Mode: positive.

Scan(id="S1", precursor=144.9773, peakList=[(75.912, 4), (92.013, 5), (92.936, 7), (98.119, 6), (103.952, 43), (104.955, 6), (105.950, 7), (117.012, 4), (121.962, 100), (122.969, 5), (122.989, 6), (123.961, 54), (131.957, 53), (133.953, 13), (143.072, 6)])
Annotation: Likely inorganic or metal-containing ion. Elutes at 11.1 min.

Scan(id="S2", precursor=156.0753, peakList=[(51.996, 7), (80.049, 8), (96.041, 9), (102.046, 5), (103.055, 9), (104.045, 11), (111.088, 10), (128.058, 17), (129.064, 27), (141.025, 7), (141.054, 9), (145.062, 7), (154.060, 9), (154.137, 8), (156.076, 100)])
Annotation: Precursor loses HCN to 129.064. Elutes at 11.5 min.

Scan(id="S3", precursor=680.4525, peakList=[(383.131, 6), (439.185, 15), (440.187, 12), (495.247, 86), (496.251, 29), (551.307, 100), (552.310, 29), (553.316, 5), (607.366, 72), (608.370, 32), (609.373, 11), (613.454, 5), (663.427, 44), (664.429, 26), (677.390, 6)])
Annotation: Ranked ion formulas (unconfirmed): C36H62N3O9+ (88% of fragment height). Precursor loses NH3 to 663.427. Elutes at 11.4 min.

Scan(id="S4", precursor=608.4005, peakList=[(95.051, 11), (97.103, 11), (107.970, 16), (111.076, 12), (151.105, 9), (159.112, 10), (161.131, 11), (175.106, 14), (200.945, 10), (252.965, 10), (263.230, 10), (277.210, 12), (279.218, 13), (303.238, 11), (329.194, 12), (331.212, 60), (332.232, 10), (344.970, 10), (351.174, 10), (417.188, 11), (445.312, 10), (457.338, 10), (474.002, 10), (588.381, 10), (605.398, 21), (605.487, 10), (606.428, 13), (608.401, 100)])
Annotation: By mass alone: 97.103 C7H13+, 95.051 C6H7O+. Elutes at 10.9 min.

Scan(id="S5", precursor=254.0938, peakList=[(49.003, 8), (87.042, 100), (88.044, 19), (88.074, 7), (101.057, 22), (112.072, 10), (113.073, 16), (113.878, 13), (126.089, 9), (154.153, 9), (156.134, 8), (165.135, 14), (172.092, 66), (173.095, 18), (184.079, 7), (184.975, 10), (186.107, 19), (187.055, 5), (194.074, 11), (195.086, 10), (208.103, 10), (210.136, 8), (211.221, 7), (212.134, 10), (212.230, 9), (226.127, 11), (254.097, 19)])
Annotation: Precursor loses C2H4O2 to 194.074, C2H8NO4P to 113.073. Elutes at 13.0 min.

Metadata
Organism: Homo sapiens
Acquired on: maXis
Sample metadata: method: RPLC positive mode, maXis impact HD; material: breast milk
Dataset: human breast milk metabolomics (positive mode)
MassIVE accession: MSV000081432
